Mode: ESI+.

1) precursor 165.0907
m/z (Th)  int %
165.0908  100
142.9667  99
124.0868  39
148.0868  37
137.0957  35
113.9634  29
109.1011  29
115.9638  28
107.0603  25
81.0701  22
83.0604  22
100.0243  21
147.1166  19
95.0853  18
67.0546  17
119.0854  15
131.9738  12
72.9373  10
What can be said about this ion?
The ion is C10H13O2+. Observed at 7.2 min.

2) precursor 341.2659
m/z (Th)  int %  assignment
341.2661  100  C18H38NaO4+ (precursor)
71.0857  22  C5H11+
57.0703  20  C4H9+
86.0601  14
85.1011  9  C6H13+
95.0855  7  C7H11+
69.0702  7  C5H9+
103.0864  6
83.0855  6  C6H11+
67.0543  5  C5H7+
123.1172  5  C9H15+
97.1017  5  C7H13+
180.0003  4
109.1017  4  C8H13+
233.9039  4
129.8293  4
80.9482  4
240.0491  3
What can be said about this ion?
Likely Triethylene Glycol Monododecyl Ether, CCCCCCCCCCCCOCCOCCOCCO or a close isomer (C18H38O4, [M+Na]+). Class: Organooxygen compounds. This ion alone may not settle the call. Observed at 7.2 min.

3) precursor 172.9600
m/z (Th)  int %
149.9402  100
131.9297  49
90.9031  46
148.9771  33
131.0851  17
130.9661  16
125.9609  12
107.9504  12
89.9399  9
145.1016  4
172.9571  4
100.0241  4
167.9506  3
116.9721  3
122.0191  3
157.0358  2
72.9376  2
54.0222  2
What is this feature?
Likely inorganic or metal-containing ion. Observed at 7.2 min.

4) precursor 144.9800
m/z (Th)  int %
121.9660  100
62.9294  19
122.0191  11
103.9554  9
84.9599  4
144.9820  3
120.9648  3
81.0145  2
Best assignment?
Likely inorganic or metal-containing ion. Observed at 7.2 min.

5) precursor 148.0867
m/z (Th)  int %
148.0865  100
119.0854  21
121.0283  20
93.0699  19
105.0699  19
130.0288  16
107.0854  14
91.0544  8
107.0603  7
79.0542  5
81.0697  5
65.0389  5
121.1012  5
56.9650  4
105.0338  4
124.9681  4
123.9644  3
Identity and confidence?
Tentative composition C8H10N3+. Observed at 7.2 min.

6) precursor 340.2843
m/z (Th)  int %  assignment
340.2843  100  C20H38NO3+ (precursor)
60.0448  30  C2H6NO+
298.2721  27
280.2632  20  C18H34NO+
69.0701  19  C5H9+
83.0856  14  C6H11+
81.0699  13  C6H9+
97.1012  9  C7H13+
142.1590  7  C9H20N+
55.0546  6  C4H7+
57.0703  5  C4H9+
95.0851  5  C7H11+
109.1010  5  C8H13+
161.1323  5  C12H17+
71.0857  5  C5H11+
67.0544  5  C5H7+
123.1168  4  C9H15+
240.8333  4
What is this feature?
Likely formula C20H37NO3 ([M+H]+, ion C20H38NO3+). Class: Fatty Acyls. Observed at 7.3 min.

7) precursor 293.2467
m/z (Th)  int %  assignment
81.0699  100  C6H9+
95.0854  94  C7H11+
67.0545  55  C5H7+
109.1011  43  C8H13+
123.1166  22  C9H15+
293.2473  21  C19H33O2+ (precursor)
121.1011  15  C9H13+
173.1319  13
107.0851  12  C8H11+
93.0697  12  C7H9+
159.1165  11  C12H15+
69.0700  11  C5H9+
137.1321  11  C10H17+
135.1168  9  C10H15+
131.0852  9  C10H11+
83.0854  8  C6H11+
149.1322  8  C11H17+
243.2101  8  C18H27+
What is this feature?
A weak lead: FA 18:3 methyl ester, C19H32O2, [M+H]+. Observed at 7.3 min.

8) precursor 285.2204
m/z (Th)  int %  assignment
285.2211  100  C20H29O+ (precursor)
133.1007  53  C10H13+
95.0851  32  C7H11+
81.0698  29  C6H9+
57.0703  26  C4H9+
119.8389  25
135.8569  23
115.8804  23
What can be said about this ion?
Tentative composition C20H29O+. Observed at 7.3 min.
Possible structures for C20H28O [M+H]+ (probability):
2-(4-butylphenyl)adamantan-2-ol, CCCCc1ccc(C2(O)C3CC4CC(C3)CC2C4)cc1: 0.07
CC1OC2CCC=C3C=CC4C(CCC5(C)C1CCC45)C32: 0.04
CC12C=CCC1C1CC=C3CC(=O)CCCC3(C)C1CC2: 0.03
not listed: 0.86

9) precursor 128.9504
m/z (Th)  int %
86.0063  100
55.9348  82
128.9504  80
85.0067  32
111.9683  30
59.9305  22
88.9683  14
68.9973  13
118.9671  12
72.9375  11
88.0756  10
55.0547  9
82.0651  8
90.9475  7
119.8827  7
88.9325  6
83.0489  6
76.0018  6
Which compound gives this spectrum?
Likely inorganic or metal-containing ion. This scan alone may not settle the call. Observed at 7.3 min.

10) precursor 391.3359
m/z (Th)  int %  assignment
391.3356  100  C29H43+ (precursor)
109.1012  13  C8H13+
95.0853  13  C7H11+
199.1475  12  C15H19+
121.1009  10  C9H13+
187.1474  10  C14H19+
119.0852  9  C9H11+
241.1938  9  C18H25+
201.1640  9  C15H21+
145.1012  9  C11H13+
213.1637  8  C16H21+
203.1777  8
81.0702  8  C6H9+
135.1164  7  C10H15+
175.1487  7  C13H19+
159.1165  7  C12H15+
367.2479  7
93.0695  7  C7H9+
What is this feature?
Tentative composition C29H43+. This ion alone may not settle the call. Observed at 7.3 min.

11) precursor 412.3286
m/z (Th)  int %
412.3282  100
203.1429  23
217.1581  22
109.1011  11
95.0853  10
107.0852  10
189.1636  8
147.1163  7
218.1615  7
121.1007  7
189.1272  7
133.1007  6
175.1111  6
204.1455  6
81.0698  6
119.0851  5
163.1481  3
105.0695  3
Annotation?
Tentative composition C28H43O2+. What was isolated is the M+1 isotope of that ion. Observed at 7.3 min.

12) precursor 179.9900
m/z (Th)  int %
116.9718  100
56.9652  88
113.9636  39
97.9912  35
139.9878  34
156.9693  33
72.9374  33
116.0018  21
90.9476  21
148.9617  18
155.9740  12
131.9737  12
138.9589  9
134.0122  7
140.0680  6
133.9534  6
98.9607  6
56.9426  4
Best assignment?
Likely inorganic or metal-containing ion. Observed at 7.4 min.

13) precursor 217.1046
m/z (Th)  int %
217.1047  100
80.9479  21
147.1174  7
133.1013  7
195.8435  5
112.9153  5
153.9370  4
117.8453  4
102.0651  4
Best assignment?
Likely inorganic or metal-containing ion. This scan alone may not settle the call. Observed at 7.4 min.

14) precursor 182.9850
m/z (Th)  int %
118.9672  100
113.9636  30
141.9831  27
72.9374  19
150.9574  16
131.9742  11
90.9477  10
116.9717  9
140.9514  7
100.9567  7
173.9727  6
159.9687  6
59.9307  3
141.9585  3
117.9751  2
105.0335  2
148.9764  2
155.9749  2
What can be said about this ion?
Likely inorganic or metal-containing ion. Observed at 7.4 min.

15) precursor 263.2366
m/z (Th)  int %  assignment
263.2367  100  C18H31O+ (precursor)
245.2261  63  C18H29+
81.0700  50  C6H9+
95.0854  49  C7H11+
109.1011  36  C8H13+
133.1013  29  C10H13+
67.0546  27  C5H7+
147.1168  19  C11H15+
161.1326  18  C12H17+
135.1169  17  C10H15+
119.0856  16  C9H11+
107.0854  15  C8H11+
57.0704  15  C4H9+
93.0697  15  C7H9+
121.1009  15  C9H13+
149.1329  15  C11H17+
123.1171  14  C9H15+
105.0696  13  C8H9+
Annotation?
The ion is C18H31O+. Class: Fatty Acyls. Observed at 7.6 min.

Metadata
Organism: Mus musculus
Mass spectrometer: Q Exactive
Material: stool
Time: surgery
Strain: C57BL/6N
Latitude and longitude as deposited: 42.06 N, 87.67 W
Method: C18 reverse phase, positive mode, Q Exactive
Treatment: BBS (control)
Extract: methanol-water (1:1)
Sleep: ad libitum
Study: ONR Primary - Stool
